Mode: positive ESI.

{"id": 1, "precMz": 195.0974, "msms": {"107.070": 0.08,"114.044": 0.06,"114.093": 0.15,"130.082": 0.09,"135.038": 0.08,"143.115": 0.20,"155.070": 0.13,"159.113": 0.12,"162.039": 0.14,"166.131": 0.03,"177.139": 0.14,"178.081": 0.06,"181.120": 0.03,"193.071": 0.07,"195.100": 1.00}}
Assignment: Ion formula probably C9H16NaO3+. This ion alone may not settle the call. Eluted at 2.1 min.

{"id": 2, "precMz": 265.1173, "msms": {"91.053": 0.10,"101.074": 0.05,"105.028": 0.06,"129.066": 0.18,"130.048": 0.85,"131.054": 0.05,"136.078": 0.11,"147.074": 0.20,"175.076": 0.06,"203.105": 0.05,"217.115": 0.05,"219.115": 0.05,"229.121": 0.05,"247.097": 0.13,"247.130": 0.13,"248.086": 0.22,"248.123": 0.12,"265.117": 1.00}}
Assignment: Tentatively Phenylacetylglutamine, NC(=O)CCC(NC(=O)Cc1ccccc1)C(=O)O (C13H16N2O4, [M+H]+). Likely class: Carboxylic acids and derivatives. Estimated probability 0.57. Eluted at 2.1 min.
Chance of each structure for C13H16N2O4 [M+H]+: Phenylacetylglutamine, NC(=O)CCC(NC(=O)Cc1ccccc1)C(=O)O, p=0.57; none of these, p=0.43
Fragment ions: 91.053: C7H7+; 105.028: C2H5N2O3+; 129.066: C5H9N2O2+; 130.048: C5H8NO3+; 175.076: C11H11O2+ (loss of C2H6N2O2); 219.115: C12H15N2O2+ (loss of CH2O2); 265.117: precursor

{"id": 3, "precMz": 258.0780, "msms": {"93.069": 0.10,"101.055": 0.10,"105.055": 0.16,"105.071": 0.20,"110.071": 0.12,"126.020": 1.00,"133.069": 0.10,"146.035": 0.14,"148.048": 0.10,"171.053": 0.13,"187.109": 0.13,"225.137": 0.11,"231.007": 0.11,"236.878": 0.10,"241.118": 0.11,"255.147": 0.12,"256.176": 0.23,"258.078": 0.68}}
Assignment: Low-mass fragments fit 105.055 C4H9O3+. Ranked ion formulas (unconfirmed): C11H16NO4S+ (score 0.18, explains 51%); C14H12NO4+ (score 0.13, explains 47%). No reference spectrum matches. Eluted at 2.2 min.

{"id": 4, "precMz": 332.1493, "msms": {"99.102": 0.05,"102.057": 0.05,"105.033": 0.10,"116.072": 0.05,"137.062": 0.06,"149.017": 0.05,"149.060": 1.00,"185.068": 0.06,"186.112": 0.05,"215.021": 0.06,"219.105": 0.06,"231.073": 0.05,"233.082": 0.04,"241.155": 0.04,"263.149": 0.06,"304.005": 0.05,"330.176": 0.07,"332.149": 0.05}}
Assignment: Ion formula probably C18H22NO5+. Estimated probability 0.63. Eluted at 2.2 min.
Fragment ions: 105.033: C7H5O+; 116.072: C5H10NO2+; 149.060: C9H9O2+; 186.112: C9H16NO3+; 233.082: C13H13O4+ (loss of C5H9NO); 332.149: precursor

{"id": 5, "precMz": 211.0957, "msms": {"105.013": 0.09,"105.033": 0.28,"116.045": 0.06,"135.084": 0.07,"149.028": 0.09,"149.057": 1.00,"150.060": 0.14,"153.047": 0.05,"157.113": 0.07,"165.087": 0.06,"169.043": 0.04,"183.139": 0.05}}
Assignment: The ion is C11H15O4+. A better scan would help confirm this. Much of the strong signal is not assigned to this ion. Eluted at 2.1 min.

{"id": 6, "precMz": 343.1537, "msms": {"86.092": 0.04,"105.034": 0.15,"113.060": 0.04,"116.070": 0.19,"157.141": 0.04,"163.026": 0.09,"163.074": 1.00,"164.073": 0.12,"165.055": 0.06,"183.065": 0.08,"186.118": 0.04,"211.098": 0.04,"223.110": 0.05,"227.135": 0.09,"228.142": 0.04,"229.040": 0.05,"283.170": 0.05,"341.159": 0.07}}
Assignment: [M+H]+ of C20H22O5; a weak lead is Di(propylene glycol) dibenzoate, CC(COCC(C)OC(=O)c1ccccc1)OC(=O)c1ccccc1 or something close to it. Estimated probability 0.58. Eluted at 2.1 min.
Chance of each structure for C20H22O5 [M+H]+: Di(propylene glycol) dibenzoate, CC(COCC(C)OC(=O)c1ccccc1)OC(=O)c1ccccc1, p=0.43; none of these, p=0.57
Fragment ions: 105.034: C7H5O+; 113.060: C6H9O2+; 163.074: C10H11O2+; 165.055: C9H9O3+; 183.065: C9H11O4+; 211.098: C11H15O4+; 223.110: C16H15O+

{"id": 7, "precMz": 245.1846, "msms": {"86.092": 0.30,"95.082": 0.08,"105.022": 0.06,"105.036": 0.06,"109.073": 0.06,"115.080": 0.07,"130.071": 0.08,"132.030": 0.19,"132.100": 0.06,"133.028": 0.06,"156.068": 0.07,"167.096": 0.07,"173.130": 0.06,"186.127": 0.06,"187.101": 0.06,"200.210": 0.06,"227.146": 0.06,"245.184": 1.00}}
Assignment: Ion formula probably C12H25N2O3+. A better scan would help confirm this. Eluted at 2.0 min.

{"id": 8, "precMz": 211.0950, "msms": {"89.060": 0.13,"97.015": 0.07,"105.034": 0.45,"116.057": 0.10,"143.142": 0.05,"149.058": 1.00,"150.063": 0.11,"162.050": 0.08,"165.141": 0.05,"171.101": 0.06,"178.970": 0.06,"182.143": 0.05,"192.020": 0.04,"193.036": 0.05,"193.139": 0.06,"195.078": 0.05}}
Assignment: The ion is C11H15O4+. A better scan would help confirm this. Much of the strong signal is not assigned to this ion. Eluted at 2.1 min.

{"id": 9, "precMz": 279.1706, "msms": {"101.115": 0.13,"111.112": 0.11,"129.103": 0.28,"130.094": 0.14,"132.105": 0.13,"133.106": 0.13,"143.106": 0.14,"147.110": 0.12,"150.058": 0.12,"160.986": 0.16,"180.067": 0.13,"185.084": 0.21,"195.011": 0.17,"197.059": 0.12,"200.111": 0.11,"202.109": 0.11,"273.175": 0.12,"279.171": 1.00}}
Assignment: Ion formula probably C15H23N2O3+. A better scan would help confirm this. Eluted at 2.2 min.

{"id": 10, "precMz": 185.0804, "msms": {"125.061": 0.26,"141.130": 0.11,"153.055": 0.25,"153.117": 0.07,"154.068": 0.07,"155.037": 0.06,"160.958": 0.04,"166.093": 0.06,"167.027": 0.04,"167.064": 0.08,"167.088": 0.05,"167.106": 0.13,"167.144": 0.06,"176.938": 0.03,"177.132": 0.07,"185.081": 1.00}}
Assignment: Likely formula C9H12O4 ([M+H]+, ion C9H13O4+). Eluted at 2.2 min.

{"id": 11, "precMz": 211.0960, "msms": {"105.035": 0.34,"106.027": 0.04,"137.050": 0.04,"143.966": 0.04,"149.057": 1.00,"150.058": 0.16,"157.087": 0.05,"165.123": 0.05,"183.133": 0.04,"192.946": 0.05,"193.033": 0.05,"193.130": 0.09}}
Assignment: The ion is C11H15O4+. A better scan would help confirm this. Much of the strong signal is not assigned to this ion. Eluted at 2.1 min.

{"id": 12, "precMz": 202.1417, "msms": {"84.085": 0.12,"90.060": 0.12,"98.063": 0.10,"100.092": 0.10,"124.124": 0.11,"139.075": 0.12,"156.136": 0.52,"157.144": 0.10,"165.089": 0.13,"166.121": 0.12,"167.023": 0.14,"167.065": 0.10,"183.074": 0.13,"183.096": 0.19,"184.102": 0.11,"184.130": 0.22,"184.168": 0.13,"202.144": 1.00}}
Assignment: The ion is C10H20NO3+. A better scan would help confirm this. Eluted at 2.1 min.

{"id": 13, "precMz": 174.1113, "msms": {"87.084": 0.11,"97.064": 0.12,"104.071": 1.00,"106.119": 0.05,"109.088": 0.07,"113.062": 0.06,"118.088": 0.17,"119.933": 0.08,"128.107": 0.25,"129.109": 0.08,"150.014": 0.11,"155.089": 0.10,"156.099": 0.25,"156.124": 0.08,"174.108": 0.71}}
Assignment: Mass differences fit CH2O2 to 128.107. Ranked ion formulas (unconfirmed): C8H16NO3+ (score 0.91, explains 48%). The first would be C8H15NO3 as [M+H]+. Assuming C8H16NO3+: fragments: 128.107 C7H14NO+, 118.088 C5H12NO2+, 104.071 C4H10NO2+, 97.064 C6H9O+. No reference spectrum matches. Eluted at 2.2 min.

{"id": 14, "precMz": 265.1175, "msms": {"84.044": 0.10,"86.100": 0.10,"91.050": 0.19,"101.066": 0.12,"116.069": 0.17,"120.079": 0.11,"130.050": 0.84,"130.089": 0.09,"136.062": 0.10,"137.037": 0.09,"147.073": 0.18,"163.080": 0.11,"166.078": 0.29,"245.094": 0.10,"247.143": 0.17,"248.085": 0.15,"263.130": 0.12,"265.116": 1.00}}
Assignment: Tentatively Phenylacetylglutamine, NC(=O)CCC(NC(=O)Cc1ccccc1)C(=O)O (C13H16N2O4, [M+H]+). Eluted at 2.1 min.

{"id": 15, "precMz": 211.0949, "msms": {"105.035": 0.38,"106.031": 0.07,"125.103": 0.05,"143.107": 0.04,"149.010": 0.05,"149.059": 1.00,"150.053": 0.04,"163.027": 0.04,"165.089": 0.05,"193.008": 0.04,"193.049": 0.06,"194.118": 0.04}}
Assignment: [M+H]+ of C11H14O4, probably 2-(2-Hydroxyethoxy)ethyl benzoate, O=C(OCCOCCO)c1ccccc1. Likely class: Benzene and substituted derivatives. A better scan would help confirm this. Estimated probability 0.76. Eluted at 2.1 min.
Chance of each structure for C11H14O4 [M+H]+: 2-(2-Hydroxyethoxy)ethyl benzoate, O=C(OCCOCCO)c1ccccc1, p=0.76; none of these, p=0.24
Fragment ions: 105.035: C7H5O+ benzoyl; 149.059: C9H9O2+ (*CCOC(=O)c1ccccc1)

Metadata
Species: Homo sapiens
MS platform: maXis
Run details: material: skin swab; extract: 80% methanol; clinical group: deceased; treatment: decomposition of donor body outdoors; method: reverse phase C18, positive ESI, maXis II
Project: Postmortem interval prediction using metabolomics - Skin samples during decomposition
